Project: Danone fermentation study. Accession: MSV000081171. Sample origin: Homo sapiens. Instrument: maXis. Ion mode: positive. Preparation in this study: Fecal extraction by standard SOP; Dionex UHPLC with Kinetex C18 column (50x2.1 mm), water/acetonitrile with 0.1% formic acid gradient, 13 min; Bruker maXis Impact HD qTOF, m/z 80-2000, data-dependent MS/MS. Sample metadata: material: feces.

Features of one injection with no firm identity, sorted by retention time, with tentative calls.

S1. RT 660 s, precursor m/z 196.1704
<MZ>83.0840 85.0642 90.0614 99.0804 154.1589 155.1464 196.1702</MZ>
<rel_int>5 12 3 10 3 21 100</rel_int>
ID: Composition C12H22NO+; not identified further. A better scan would help confirm this.

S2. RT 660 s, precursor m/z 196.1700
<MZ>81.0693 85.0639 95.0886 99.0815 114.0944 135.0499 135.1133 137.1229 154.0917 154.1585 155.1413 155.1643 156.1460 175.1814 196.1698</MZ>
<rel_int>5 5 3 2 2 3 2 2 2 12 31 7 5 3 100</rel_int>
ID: Composition C12H22NO+; not identified further. A better scan would help confirm this.

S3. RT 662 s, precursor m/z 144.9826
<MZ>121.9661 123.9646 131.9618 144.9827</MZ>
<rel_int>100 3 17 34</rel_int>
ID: Reads as inorganic or metal-containing ion. Estimated probability 0.80.
